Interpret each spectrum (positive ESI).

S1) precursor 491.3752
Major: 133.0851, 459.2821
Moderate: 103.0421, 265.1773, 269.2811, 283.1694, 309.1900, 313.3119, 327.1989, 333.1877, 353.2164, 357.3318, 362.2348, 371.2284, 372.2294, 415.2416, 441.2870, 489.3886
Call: Ion formula probably C30H51O5+. Observed at 32.4 min.

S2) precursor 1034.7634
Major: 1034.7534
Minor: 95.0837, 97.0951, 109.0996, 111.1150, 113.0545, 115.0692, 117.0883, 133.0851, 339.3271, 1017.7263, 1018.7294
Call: Ion formula probably C52H108NO18+. Estimated probability 0.61. Observed at 32.5 min.
Ranked candidates for C52H104O18 [M+NH4]+: CCCCCCCCC=CCCCCCCCCOCCOCCOCCOCCOCCOCCOCCOCCOCCOCCOCCOCCOCCOCCOCCOCCOCCO (in silico): 0.15 | not listed: 0.85
Fragment ions: 1034.7534: precursor | 1017.7263: C52H105O18+ (loss of NH3) | 339.3271: C22H43O2+ | 133.0851: C6H13O3+ | 111.1150: C8H15+ | 109.0996: C8H13+ | 95.0837: C7H11+

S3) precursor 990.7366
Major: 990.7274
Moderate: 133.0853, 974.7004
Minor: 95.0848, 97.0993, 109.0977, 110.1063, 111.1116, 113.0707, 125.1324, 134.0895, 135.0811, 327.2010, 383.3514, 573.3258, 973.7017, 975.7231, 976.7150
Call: Mass differences fit NH3 to 973.7017. Small ions: 125.1324 C9H17+, 113.0707 C5H9N2O+, 97.0993 C7H13+. Observed at 32.5 min.

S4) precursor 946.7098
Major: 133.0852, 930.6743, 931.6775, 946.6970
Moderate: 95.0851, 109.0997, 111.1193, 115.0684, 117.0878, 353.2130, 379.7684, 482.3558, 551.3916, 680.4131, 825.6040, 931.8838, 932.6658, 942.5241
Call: Small ions: 95.0851 C7H11+. Observed at 32.6 min.

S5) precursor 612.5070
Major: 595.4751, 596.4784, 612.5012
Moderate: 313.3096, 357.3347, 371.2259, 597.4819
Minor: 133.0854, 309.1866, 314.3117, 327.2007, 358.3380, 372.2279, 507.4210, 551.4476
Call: Tentatively CCCCCCCCCCCCCCCCOCCOCCOCCOCCOCCOCCOCCOCCO or a related isomer (C32H66O9, [M+NH4]+). Class: Organooxygen compounds. Estimated probability 0.58. Observed at 32.9 min.
Ranked candidates for C32H66O9 [M+NH4]+: CCCCCCCCCCCCCCCCOCCOCCOCCOCCOCCOCCOCCOCCO: 0.58 | not listed: 0.42
Fragment ions: 612.5012: precursor | 595.4751: C32H67O9+ (loss of NH3) | 551.4476: C30H63O8+ (loss of C2H7NO) | 371.2259: C16H35O9+ | 313.3096: C20H41O2+

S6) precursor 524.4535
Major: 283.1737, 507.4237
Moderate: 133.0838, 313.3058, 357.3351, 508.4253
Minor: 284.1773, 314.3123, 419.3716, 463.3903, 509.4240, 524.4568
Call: Tentatively CCCCCCCCCCCCCCCCOCCOCCOCCOCCOCCOCCO or a related isomer (C28H58O7, [M+NH4]+). Class: Organooxygen compounds. Estimated probability 0.53. Observed at 33.1 min.
Ranked candidates for C28H58O7 [M+NH4]+: CCCCCCCCCCCCCCCCOCCOCCOCCOCCOCCOCCO: 0.53 | not listed: 0.47
Fragment ions: 507.4237: C28H59O7+ (loss of NH3) | 419.3716: C24H51O5+ | 283.1737: C12H27O7+

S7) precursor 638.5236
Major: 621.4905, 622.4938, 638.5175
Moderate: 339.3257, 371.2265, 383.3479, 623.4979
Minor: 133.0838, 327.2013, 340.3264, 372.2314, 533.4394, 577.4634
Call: C34H72NO9+; most likely C34H68O9 as [M+NH4]+. No structure assigned. Estimated probability 0.87. Observed at 33.1 min.
Ranked candidates for C34H68O9 [M+NH4]+: CCCCCCCCC=CCCCCCCCCOCCOCCOCCOCCOCCOCCOCCOCCO: 0.40 | not listed: 0.60
Fragment ions: 638.5175: precursor | 621.4905: C34H69O9+ (loss of NH3) | 371.2265: C16H35O9+ | 339.3257: C22H43O2+

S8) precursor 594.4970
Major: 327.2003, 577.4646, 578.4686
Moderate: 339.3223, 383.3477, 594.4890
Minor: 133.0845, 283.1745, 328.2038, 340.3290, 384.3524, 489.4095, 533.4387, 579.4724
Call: Tentatively CCCCCCCCC=CCCCCCCCCOCCOCCOCCOCCOCCOCCOCCO or a related isomer (C32H64O8, [M+NH4]+). Estimated probability 0.56. Observed at 33.1 min.
Ranked candidates for C32H64O8 [M+NH4]+: CCCCCCCCC=CCCCCCCCCOCCOCCOCCOCCOCCOCCOCCO: 0.56 | not listed: 0.44
Fragment ions: 594.4890: precursor | 577.4646: C32H65O8+ (loss of NH3) | 327.2003: C14H31O8+ | 283.1745: C12H27O7+

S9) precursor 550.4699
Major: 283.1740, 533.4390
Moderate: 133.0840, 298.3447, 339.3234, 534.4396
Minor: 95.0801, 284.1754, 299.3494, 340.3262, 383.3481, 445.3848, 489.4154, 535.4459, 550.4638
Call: Tentatively CCCCCCCCC=CCCCCCCCCOCCOCCOCCOCCOCCOCCO or a related isomer (C30H60O7, [M+NH4]+). Estimated probability 0.54. Observed at 33.2 min.
Ranked candidates for C30H60O7 [M+NH4]+: CCCCCCCCC=CCCCCCCCCOCCOCCOCCOCCOCCOCCO: 0.54 | not listed: 0.46
Fragment ions: 550.4638: precursor | 533.4390: C30H61O7+ (loss of NH3) | 298.3447: C20H44N+ | 283.1740: C12H27O7+

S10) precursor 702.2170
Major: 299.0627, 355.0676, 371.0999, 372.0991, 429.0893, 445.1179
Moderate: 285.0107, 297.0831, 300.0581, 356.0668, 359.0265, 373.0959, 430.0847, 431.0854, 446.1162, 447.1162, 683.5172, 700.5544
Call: Likely siloxane background ion. Estimated probability 0.95. Observed at 33.5 min.

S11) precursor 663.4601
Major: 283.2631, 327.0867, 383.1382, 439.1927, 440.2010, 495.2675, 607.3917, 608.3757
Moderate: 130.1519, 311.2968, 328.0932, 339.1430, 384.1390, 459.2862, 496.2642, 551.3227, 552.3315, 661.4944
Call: C42H64O4P+; most likely C42H63O4P as [M+H]+. No structure assigned. Observed at 33.9 min.

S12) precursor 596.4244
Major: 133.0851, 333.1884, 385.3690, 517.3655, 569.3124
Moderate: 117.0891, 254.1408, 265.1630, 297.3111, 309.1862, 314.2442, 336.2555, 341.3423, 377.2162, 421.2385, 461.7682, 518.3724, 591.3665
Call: Mass differences fit C6H6 to 518.3724. Observed at 34.8 min.

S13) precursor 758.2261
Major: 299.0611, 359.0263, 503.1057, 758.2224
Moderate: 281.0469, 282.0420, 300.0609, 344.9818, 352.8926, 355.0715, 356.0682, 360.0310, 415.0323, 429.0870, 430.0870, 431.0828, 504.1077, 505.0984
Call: Likely siloxane background ion. Estimated probability 0.95. Observed at 40.1 min.

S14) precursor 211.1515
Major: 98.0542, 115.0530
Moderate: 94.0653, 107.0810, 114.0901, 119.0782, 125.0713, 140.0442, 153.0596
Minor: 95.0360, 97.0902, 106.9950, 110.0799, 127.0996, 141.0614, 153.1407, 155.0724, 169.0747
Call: Unassigned. Observed at 40.4 min.

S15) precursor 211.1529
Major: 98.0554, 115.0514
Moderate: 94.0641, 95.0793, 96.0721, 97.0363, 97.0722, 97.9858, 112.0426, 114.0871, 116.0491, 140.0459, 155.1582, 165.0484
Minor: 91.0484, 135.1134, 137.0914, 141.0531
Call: Unknown. Observed at 40.5 min.

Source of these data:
Mass spectrometer: micrOTOF-Q II
Study design: Marine bacteria isolated from Brazilian waters were grown in A1 liquid medium and extracted with ethyl acetate. The design compares different isolates against a medium-only control.
Preparation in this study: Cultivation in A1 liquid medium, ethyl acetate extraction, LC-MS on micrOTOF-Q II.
Material: bacterial culture extract
Run type: medium control
Method: micrOTOF-Q II
Medium: A1 liquid medium
Extract: ethyl acetate
Study: Marine Bacteria from Sao / Brazil
Repository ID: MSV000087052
